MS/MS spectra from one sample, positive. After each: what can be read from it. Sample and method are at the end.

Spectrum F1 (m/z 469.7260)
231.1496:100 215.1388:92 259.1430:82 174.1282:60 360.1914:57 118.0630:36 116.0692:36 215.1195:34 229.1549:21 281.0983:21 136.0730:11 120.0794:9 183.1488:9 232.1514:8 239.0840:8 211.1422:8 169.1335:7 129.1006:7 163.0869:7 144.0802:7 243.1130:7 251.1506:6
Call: By mass alone: 144.0802 C10H10N+, 120.0794 C8H10N+, 116.0692 C5H10NO2+. It comes off at 6.3 min.

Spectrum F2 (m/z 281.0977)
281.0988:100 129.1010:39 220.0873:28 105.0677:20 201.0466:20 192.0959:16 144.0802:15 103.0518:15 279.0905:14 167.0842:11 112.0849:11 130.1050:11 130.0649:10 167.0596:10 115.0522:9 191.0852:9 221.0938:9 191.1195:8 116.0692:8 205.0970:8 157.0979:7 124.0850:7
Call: By mass alone: 129.1010 C6H13N2O+, 116.0692 C5H10NO2+. It comes off at 6.3 min.

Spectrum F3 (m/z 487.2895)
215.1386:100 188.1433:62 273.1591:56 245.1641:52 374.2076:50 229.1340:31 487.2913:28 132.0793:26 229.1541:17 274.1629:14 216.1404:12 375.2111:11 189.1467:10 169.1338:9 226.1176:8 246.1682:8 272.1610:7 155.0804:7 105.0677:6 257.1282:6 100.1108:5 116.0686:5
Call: By mass alone: 155.0804 C7H11N2O2+, 132.0793 C9H10N+, 100.1108 C6H14N+. It comes off at 6.3 min.

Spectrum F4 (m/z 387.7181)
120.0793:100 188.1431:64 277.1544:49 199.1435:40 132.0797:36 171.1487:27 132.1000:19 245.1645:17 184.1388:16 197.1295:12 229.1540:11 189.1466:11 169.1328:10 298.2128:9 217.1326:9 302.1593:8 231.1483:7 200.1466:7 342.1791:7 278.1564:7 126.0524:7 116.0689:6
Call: By mass alone: 169.1328 C9H17N2O+, 132.0797 C9H10N+, 120.0793 C8H10N+. It comes off at 6.4 min.

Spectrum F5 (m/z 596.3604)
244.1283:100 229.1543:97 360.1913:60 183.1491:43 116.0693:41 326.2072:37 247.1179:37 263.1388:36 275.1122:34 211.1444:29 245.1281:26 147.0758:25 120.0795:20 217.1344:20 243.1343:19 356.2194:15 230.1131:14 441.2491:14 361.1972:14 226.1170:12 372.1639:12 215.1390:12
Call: By mass alone: 147.0758 C5H11N2O3+, 120.0795 C8H10N+, 116.0693 C5H10NO2+. It comes off at 6.4 min.

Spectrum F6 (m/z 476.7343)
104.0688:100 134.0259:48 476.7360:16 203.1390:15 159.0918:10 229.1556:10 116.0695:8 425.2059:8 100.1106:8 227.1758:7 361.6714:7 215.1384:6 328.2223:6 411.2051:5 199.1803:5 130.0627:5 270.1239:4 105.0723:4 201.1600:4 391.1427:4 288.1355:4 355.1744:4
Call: By mass alone: 116.0695 C5H10NO2+, 100.1106 C6H14N+. It comes off at 6.5 min.

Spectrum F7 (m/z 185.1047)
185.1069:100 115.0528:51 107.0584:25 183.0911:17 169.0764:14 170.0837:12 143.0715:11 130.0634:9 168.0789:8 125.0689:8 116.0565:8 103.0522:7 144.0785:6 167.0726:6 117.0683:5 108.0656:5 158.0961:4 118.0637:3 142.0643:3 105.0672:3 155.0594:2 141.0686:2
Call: Losses from the precursor: C6H6 to 107.0584. By mass alone: 142.0643 C10H8N+, 130.0634 C9H8N+, 118.0637 C8H8N+, 117.0683 C9H9+, 115.0528 C9H7+. It comes off at 6.5 min.

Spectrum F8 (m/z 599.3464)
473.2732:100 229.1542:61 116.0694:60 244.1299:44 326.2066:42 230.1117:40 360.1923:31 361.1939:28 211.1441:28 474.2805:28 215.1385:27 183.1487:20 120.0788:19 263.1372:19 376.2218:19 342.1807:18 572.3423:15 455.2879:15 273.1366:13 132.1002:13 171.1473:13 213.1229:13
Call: By mass alone: 116.0694 C5H10NO2+. It comes off at 6.5 min.

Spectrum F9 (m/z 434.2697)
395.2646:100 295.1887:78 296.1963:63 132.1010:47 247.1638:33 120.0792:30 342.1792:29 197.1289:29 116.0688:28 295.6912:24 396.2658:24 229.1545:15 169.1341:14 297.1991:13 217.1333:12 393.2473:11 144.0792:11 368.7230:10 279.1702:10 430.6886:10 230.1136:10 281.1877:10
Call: By mass alone: 144.0792 C10H10N+, 132.1010 C6H14NO2+, 120.0792 C8H10N+. It comes off at 6.6 min.

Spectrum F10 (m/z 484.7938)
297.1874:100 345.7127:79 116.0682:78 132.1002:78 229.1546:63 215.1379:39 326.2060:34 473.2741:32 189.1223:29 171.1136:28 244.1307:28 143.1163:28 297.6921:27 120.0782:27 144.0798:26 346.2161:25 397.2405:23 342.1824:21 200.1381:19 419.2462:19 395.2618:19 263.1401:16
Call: By mass alone: 144.0798 C10H10N+. It comes off at 6.6 min.

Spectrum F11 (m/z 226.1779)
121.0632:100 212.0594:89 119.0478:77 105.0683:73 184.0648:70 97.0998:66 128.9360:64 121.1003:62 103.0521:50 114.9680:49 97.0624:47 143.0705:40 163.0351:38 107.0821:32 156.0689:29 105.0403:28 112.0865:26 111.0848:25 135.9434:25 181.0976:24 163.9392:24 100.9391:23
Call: Tentative composition C13H24NO2+. A better scan would help confirm this. Much of the strong signal is not assigned to this ion. It comes off at 6.8 min.

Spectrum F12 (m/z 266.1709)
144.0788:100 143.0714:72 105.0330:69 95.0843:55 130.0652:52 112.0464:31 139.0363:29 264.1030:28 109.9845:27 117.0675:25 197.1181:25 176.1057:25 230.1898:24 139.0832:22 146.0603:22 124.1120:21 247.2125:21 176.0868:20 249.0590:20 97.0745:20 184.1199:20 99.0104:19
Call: By mass alone: 95.0843 C7H11+. It comes off at 6.8 min.

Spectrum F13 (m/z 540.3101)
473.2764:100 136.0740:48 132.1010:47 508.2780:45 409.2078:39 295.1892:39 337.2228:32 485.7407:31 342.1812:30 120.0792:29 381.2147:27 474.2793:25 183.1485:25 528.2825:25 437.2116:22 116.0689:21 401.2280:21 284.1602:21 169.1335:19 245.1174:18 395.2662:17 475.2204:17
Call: By mass alone: 132.1010 C6H14NO2+, 120.0792 C8H10N+. It comes off at 6.9 min.

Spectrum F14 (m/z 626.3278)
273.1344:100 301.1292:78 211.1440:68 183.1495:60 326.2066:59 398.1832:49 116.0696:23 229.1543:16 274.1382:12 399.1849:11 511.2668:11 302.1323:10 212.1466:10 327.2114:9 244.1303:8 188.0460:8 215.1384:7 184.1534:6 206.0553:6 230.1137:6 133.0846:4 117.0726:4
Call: Ion C31H44N7O7+, likely [M+H]+ of C31H43N7O7; structure open. It comes off at 6.9 min.

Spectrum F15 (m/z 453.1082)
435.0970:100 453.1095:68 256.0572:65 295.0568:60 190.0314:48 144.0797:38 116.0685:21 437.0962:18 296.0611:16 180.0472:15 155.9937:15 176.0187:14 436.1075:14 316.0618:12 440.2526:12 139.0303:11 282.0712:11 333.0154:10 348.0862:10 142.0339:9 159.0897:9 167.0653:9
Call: Losses from the precursor: H2O to 435.0970. By mass alone: 159.0897 C10H11N2+, 144.0797 C10H10N+. It comes off at 7.0 min.

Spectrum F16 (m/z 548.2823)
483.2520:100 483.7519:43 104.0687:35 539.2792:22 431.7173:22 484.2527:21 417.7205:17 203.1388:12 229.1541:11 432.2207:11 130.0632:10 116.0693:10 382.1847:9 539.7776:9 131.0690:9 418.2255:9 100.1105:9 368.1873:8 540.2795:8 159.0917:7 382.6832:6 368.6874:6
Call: By mass alone: 131.0690 C6H11O3+, 116.0693 C5H10NO2+. It comes off at 7.0 min.

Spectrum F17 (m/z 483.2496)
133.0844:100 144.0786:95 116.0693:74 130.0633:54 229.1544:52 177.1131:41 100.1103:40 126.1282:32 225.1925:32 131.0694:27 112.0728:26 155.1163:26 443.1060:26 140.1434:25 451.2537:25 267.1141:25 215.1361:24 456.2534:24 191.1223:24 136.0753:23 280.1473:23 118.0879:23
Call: By mass alone: 155.1163 C8H15N2O+, 116.0693 C5H10NO2+. It comes off at 7.1 min.

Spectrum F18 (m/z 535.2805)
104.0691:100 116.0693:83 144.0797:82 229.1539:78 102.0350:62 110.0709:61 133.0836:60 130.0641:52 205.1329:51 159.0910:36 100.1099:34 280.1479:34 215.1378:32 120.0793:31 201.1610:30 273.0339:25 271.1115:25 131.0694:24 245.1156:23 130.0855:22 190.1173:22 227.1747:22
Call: By mass alone: 159.0910 C10H11N2+, 144.0797 C10H10N+, 130.0641 C9H8N+, 116.0693 C5H10NO2+, 104.0691 C4H10NO2+. It comes off at 7.1 min.

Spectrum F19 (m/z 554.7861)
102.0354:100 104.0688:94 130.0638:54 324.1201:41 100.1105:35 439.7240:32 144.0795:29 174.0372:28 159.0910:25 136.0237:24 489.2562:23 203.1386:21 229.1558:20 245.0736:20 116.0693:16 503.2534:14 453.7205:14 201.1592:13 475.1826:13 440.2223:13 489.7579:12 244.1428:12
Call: By mass alone: 144.0795 C10H10N+, 130.0638 C9H8N+, 116.0693 C5H10NO2+. It comes off at 7.2 min.

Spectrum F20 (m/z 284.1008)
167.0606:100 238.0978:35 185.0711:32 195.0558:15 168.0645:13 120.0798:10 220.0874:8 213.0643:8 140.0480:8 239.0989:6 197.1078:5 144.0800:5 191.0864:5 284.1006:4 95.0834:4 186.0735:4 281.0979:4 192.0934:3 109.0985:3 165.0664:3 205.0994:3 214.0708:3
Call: Tentative composition C15H14N3O3+. A better scan would help confirm this. It comes off at 7.2 min.

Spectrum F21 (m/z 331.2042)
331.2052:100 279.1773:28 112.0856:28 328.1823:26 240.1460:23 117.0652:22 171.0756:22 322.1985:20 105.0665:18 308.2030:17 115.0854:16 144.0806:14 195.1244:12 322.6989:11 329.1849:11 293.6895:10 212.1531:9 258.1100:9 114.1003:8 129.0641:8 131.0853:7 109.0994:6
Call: By mass alone: 129.0641 C5H9N2O2+, 117.0652 C4H9N2O2+, 115.0854 C5H11N2O+, 112.0856 C5H10N3+. It comes off at 7.2 min.

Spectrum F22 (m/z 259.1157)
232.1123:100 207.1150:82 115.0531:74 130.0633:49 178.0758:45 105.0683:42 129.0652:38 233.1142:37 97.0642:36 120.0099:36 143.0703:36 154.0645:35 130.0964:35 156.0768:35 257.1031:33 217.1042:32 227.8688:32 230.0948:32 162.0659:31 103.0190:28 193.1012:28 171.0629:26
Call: Losses from the precursor: C2H2O to 217.1042, C6H10O5 to 97.0642. By mass alone: 130.0964 C5H12N3O+, 129.0652 C5H9N2O2+, 115.0531 C9H7+, 97.0642 C6H9O+. It comes off at 7.3 min.

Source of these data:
Organism: Xenorhabdus
Acquired on: impact
Preparation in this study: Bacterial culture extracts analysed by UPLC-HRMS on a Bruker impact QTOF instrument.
Study: Xenorhabdus Photorhabdus GoetheUni
Repository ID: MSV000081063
